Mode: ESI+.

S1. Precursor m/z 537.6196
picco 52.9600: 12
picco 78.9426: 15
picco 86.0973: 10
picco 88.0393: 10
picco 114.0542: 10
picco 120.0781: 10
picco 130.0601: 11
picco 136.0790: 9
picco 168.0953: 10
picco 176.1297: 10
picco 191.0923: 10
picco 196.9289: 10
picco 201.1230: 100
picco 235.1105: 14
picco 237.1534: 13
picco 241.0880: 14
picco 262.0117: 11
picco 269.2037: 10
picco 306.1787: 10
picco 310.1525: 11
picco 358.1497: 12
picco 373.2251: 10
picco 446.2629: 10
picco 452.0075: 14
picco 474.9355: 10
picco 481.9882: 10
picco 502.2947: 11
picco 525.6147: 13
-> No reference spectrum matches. No formula scored well. Small ions: 114.0542 C5H8NO2+, 88.0393 C3H6NO2+, 86.0973 C5H12N+. Retention time: 295 s.

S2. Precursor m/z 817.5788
picco 102.0533: 4
picco 107.0223: 4
picco 129.1004: 5
picco 131.0824: 5
picco 150.0243: 5
picco 159.1180: 12
picco 160.1203: 6
picco 161.1311: 8
picco 173.1305: 6
picco 183.1366: 4
picco 187.1519: 5
picco 203.1677: 4
picco 213.1638: 8 [C16H21+]
picco 224.1103: 5
picco 249.1936: 4
picco 273.1878: 5
picco 313.2156: 4
picco 337.2535: 23 [C24H33O+]
picco 338.2535: 6
picco 344.2669: 5
picco 355.2635: 97 [C24H35O2+]
picco 356.2673: 37
picco 357.2740: 6
picco 358.2666: 5
picco 373.2737: 100 [C24H37O3+]
picco 374.2760: 33
picco 391.2800: 7
picco 392.2855: 8
-> Best ion formula, uncertain: C48H81O10+. Estimated probability 0.72. Retention time: 307 s.
Structure candidates for C24H40O5 [2M+H]+, most likely first: cholic acid, CC(CCC(=O)O)C1CCC2C3C(O)CC4CC(O)CCC4(C)C3CC(O)C12C: 0.30; something else: 0.70

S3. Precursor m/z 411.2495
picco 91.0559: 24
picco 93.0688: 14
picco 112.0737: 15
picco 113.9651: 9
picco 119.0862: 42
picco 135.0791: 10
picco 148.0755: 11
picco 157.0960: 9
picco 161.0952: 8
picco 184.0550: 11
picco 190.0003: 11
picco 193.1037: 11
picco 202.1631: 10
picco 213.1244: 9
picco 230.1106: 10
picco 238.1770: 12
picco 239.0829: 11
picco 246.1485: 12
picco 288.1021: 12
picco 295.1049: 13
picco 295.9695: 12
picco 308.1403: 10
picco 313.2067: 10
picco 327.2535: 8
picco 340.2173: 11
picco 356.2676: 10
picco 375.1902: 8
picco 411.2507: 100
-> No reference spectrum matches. No formula scored well. Small ions: 119.0862 C9H11+. Retention time: 370 s.

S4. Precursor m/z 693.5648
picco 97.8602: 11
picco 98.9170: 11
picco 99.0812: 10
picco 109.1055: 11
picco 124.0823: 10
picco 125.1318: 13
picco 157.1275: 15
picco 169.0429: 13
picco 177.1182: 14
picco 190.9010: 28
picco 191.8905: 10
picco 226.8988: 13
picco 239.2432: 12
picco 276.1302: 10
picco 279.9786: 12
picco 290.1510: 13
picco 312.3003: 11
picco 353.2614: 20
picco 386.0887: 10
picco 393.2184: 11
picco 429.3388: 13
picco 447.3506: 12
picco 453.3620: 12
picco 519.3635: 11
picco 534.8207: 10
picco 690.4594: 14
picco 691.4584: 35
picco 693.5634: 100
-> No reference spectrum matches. No formula scored well. Small ions: 125.1318 C9H17+, 99.0812 C6H11O+. Retention time: 645 s.

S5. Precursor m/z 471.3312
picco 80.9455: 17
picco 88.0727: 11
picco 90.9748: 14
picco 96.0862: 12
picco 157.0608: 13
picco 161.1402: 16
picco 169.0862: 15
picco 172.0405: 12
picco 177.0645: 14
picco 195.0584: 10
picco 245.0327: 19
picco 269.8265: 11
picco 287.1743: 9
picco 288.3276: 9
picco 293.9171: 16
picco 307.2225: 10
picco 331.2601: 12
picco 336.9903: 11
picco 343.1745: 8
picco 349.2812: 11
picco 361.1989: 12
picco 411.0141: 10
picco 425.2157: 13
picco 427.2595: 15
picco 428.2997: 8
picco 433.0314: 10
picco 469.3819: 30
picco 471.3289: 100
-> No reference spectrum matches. No formula scored well. Small ions: 161.1402 C6H17N4O+, 157.0608 C6H9N2O3+. Retention time: 700 s.

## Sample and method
Sample origin: Mus musculus
Mass spectrometer: maXis
This injection: extract: methanol-water (1:1); genotype: specific pathogen free; method: extraction methanol-water (1:1); C18 positive ESI; health: healthy; sex: female
Title: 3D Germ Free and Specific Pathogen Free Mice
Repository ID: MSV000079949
